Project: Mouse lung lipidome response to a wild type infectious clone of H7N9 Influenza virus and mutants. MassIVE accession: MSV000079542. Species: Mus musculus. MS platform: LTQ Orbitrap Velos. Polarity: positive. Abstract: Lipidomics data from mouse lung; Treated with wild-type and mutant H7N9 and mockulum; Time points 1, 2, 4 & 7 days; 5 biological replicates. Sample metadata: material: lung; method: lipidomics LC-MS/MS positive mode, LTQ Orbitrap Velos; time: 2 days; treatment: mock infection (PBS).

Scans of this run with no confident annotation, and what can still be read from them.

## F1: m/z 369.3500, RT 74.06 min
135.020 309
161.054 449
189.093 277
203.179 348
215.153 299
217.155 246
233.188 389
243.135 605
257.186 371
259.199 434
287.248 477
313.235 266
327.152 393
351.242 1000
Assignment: Ion formula C27H45+; adduct and structure open. This scan alone may not settle the call. Much of the strong signal is not assigned to this ion.

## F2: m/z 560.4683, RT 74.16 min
100.112 1000 C6H14N+
123.080 56
123.117 42 C9H15+
Assignment: Ion formula C35H62NO4+; adduct and structure open. This scan alone may not settle the call.

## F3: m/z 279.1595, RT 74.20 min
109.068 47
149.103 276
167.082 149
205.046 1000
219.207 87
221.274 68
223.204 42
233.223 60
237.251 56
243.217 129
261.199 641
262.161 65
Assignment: Ion formula C16H23O4+; adduct and structure open. This scan alone may not settle the call. Much of the strong signal is not assigned to this ion.

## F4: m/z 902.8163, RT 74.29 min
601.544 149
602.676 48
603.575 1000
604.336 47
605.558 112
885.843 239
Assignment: Tentative composition C57H108NO6+. This scan alone may not settle the call.

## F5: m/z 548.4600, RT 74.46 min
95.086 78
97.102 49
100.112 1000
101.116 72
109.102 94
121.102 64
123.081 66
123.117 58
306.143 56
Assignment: Small ions: 123.117 C9H15+, 123.081 C8H11O+, 121.102 C9H13+, 109.102 C8H13+, 100.112 C6H14N+, 95.086 C7H11+.

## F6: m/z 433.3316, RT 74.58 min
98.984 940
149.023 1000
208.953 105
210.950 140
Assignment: Tentative composition C27H45O4+. Much of the strong signal is not assigned to this ion.

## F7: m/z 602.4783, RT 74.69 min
95.086 136 C7H11+
97.065 95 C6H9O+
100.112 1000 C6H14N+
109.101 132 C8H13+
121.102 86 C9H13+
123.080 135 C8H11O+
123.117 93 C9H15+
135.117 90 C10H15+
142.123 79 C8H16NO+
169.084 67
181.088 52
213.791 49
443.990 54
517.387 54
Assignment: Tentative composition C37H64NO5+. This scan alone may not settle the call.

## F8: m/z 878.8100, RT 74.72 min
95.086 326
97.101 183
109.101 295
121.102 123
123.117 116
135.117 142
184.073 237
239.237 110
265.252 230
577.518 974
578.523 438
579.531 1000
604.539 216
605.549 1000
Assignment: Tentative composition C55H106NO6+. The selected precursor is its M+2 isotope peak.

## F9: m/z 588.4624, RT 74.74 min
95.086 41 C7H11+
100.112 1000 C6H14N+
113.060 46 C6H9O2+
123.081 65 C8H11O+
123.117 59 C9H15+
142.123 67 C8H16NO+
422.739 44
484.372 43
Assignment: Tentative composition C36H62NO5+. This scan alone may not settle the call.

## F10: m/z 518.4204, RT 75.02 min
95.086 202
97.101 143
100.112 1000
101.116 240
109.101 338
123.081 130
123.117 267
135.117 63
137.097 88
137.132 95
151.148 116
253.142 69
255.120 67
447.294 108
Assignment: Candidate ion formulas, none certain: C32H56NO4+ 0.76. If C32H56NO4+: main product ions: 151.148 C11H19+, 137.132 C10H17+, 137.097 C9H13O+, 135.117 C10H15+, 123.117 C9H15+, 123.081 C8H11O+, 109.101 C8H13+, 100.112 C6H14N+, 97.101 C7H13+, 95.086 C7H11+.

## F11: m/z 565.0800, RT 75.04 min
95.086 317 C7H11+
97.102 232 C7H13+
100.112 1000 C6H14N+
109.101 417 C8H13+
195.036 180
265.147 163
273.704 182
282.278 403
299.365 174
310.311 184
327.334 290
399.472 143
531.209 150
549.180 185
Assignment: Tentative composition C16H27N2O16P2+. This scan alone may not settle the call.

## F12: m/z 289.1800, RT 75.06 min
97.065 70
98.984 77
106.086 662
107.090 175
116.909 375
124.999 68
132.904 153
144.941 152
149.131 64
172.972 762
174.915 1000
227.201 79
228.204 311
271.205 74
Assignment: Tentative composition C18H25O3+. This scan alone may not settle the call. Much of the strong signal is not assigned to this ion.

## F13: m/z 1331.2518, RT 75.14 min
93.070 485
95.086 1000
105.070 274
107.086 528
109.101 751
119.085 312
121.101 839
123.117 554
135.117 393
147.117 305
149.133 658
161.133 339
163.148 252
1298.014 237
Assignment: Small ions: 163.148 C12H19+, 161.133 C12H17+, 149.133 C11H17+, 147.117 C11H15+, 135.117 C10H15+, 123.117 C9H15+, 121.101 C9H13+, 119.085 C9H11+, 109.101 C8H13+, 107.086 C8H11+, 105.070 C8H9+, 95.086 C7H11+, 93.070 C7H9+.

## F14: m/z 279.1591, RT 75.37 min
95.086 198 C7H11+ (C9H12O4 lost)
109.101 241 C8H13+ (C8H10O4 lost)
116.969 123
121.102 264 C9H13+ (C7H10O4 lost)
123.081 209 C8H11O+ (C8H12O3 lost)
123.117 229 C9H15+ (C7H8O4 lost)
137.096 419 C9H13O+ (C7H10O3 lost)
139.112 168 C9H15O+ (C7H8O3 lost)
149.023 1000 C8H5O3+ (C8H18O lost)
149.133 148 C11H17+ (C5H6O4 lost)
193.158 116 C13H21O+ (C3H2O3 lost)
243.212 132
261.178 147
261.220 260
Assignment: Likely formula C16H22O4 ([M+H]+, ion C16H23O4+). Class: Benzene and substituted derivatives.
Candidates for C16H22O4 [M+H]+, with the chance of each: MEHP, CCCCC(CC)COC(=O)c1ccccc1C(=O)O 0.20; Dibutyl phthalate, CCCCOC(=O)c1ccccc1C(=O)OCCCC 0.11; Diisobutyl phthalate, CC(C)COC(=O)c1ccccc1C(=O)OCC(C)C 0.09; Octyl hydrogen phthalate, CCCCCCCCOC(=O)c1ccccc1C(=O)O 0.06; other 0.54

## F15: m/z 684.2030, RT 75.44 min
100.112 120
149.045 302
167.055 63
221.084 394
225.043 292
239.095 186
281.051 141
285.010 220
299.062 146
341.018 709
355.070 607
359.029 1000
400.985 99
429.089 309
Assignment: Small ions: 149.045 C5H9O5+, 100.112 C6H14N+.

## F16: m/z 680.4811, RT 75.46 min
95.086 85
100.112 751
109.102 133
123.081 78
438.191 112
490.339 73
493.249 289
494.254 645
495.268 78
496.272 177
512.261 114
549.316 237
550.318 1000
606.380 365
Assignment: Tentative composition C42H67NO4P+. This ion alone may not settle the call.

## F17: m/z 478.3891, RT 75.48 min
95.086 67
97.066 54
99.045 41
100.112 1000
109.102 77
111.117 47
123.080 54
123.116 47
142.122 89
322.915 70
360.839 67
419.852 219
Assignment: Candidate ion formulas, none certain: C29H52NO4+ 0.83. If C29H52NO4+: assigned ions: 142.122 C8H16NO+, 123.116 C9H15+, 123.080 C8H11O+, 111.117 C8H15+, 109.102 C8H13+, 100.112 C6H14N+, 97.066 C6H9O+, 95.086 C7H11+.

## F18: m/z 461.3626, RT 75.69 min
100.112 109
149.023 1000 C8H5O3+
387.172 88
461.363 42 C29H49O4+ (precursor)
Assignment: Likely formula C29H48O4 ([M+H]+, ion C29H49O4+). Class: Benzene and substituted derivatives.
Candidates for C29H48O4 [M+H]+, with the chance of each: 1-O-decyl 2-O-undecyl benzene-1,2-dicarboxylate, CCCCCCCCCCCOC(=O)c1ccccc1C(=O)OCCCCCCCCCC 0.16; 2-henicosoxycarbonylbenzoic acid, CCCCCCCCCCCCCCCCCCCCCOC(=O)c1ccccc1C(=O)O 0.10; 2-O-heptan-2-yl 1-O-tetradecyl benzene-1,2-dicarboxylate, CCCCCCCCCCCCCCOC(=O)c1ccccc1C(=O)OC(C)CCCCC 0.03; other 0.71

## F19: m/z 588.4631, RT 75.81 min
100.112 1000 C6H14N+
109.101 64 C8H13+
115.076 43 C6H11O2+
123.080 61 C8H11O+
Assignment: Tentative composition C36H62NO5+. This scan alone may not settle the call.

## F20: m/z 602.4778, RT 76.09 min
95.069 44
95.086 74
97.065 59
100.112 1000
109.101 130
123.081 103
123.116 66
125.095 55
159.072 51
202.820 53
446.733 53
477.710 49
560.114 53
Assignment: Candidate ion formulas, none certain: C37H64NO5+ 0.85. If C37H64NO5+: peaks explained: 125.095 C8H13O+, 123.116 C9H15+, 123.081 C8H11O+, 109.101 C8H13+, 97.065 C6H9O+, 95.086 C7H11+.

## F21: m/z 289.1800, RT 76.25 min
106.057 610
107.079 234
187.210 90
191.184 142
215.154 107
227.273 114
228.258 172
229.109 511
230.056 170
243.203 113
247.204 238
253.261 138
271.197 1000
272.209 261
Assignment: Tentative composition C18H25O3+. This scan alone may not settle the call. Much of the strong signal is not assigned to this ion.

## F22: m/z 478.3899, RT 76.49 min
95.086 55 C7H11+
97.065 45 C6H9O+
97.101 58 C7H13+
100.112 1000
109.101 109 C8H13+
121.102 51 C9H13+
123.081 111 C8H11O+
123.117 91 C9H15+
142.123 50
164.106 48
263.902 84
322.913 86
360.839 199
419.853 185
Assignment: Tentative composition C29H52NO4+. This ion alone may not settle the call.

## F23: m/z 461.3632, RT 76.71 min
100.112 112
149.023 1000 C8H5O3+
387.172 82
389.253 41
Assignment: Likely formula C29H48O4 ([M+H]+, ion C29H49O4+). Class: Benzene and substituted derivatives.
Candidates for C29H48O4 [M+H]+, with the chance of each: 1-O-decyl 2-O-undecyl benzene-1,2-dicarboxylate, CCCCCCCCCCCOC(=O)c1ccccc1C(=O)OCCCCCCCCCC 0.16; 2-henicosoxycarbonylbenzoic acid, CCCCCCCCCCCCCCCCCCCCCOC(=O)c1ccccc1C(=O)O 0.10; 2-O-heptan-2-yl 1-O-tetradecyl benzene-1,2-dicarboxylate, CCCCCCCCCCCCCCOC(=O)c1ccccc1C(=O)OC(C)CCCCC 0.03; other 0.71

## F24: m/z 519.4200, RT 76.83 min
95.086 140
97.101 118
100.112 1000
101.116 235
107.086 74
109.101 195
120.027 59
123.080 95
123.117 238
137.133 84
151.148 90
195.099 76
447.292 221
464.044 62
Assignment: Small ions: 151.148 C11H19+, 137.133 C10H17+, 123.117 C9H15+, 123.080 C8H11O+, 109.101 C8H13+, 100.112 C6H14N+, 97.101 C7H13+, 95.086 C7H11+.

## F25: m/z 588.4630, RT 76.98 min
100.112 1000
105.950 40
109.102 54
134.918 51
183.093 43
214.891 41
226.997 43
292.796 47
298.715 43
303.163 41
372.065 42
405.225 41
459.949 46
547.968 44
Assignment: Small ions: 109.102 C8H13+, 100.112 C6H14N+.

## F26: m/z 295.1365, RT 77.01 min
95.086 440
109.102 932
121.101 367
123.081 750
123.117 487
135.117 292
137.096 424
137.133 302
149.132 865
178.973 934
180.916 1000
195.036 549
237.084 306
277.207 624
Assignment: Small ions: 149.132 C11H17+, 135.117 C10H15+, 123.117 C9H15+, 123.081 C8H11O+, 121.101 C9H13+, 109.102 C8H13+, 95.086 C7H11+.

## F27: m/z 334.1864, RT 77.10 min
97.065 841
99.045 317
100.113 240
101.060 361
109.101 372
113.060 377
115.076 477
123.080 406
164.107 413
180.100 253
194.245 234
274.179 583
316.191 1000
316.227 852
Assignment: Small ions: 115.076 C6H11O2+, 113.060 C6H9O2+, 109.101 C8H13+, 101.060 C5H9O2+, 100.113 C6H14N+, 99.045 C5H7O2+, 97.065 C6H9O+.

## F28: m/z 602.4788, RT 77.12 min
95.086 107 C7H11+
100.112 1000 C6H14N+
123.080 82 C8H11O+
154.878 51
261.711 58
273.895 58
280.342 51
282.831 59
387.936 54
Assignment: Tentative composition C37H64NO5+. This scan alone may not settle the call.
Candidates for C37H63NO5 [M+H]+, with the chance of each: COC1CC23COCC(C)(C1OCC(C)(N)C(C)C)C2CCC1C3=CCC2(C)C(C(=O)O)C(C)(C(C)C(C)C)CCC12C 0.12; CCC(N)(CC)COC1C(OC)CC23COCC1(C)C2CCC1C3=CCC2(C)C(C(=O)O)C(C)(C(C)C(C)C)CCC12C 0.03; COC1CC2(C)COCC3(C4=CCC5(C)C(C(=O)O)C(C)(C(C)C(C)C)CCC5(C)C4CCC23)C1OCC(N)C(C)(C)C 0.03; COC1CC23COCC(C)(C1OCC(N)C(C)(C)C)C2CCC1C3=CCC2(C)C(C(=O)O)C(C)(C(C)C(C)C)CCC12C 0.03; COC1CC2(C)COCC3(C4=CCC5(C)C(C(=O)O)C(C)(C(C)C(C)C)CCC5(C)C4CCC23)C1OCC(C)(N)C(C)C 0.03; other 0.76

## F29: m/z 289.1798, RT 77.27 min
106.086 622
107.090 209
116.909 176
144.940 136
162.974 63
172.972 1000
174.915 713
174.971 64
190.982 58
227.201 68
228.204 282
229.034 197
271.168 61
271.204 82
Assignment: Tentative composition C18H25O3+. This scan alone may not settle the call. Much of the strong signal is not assigned to this ion.
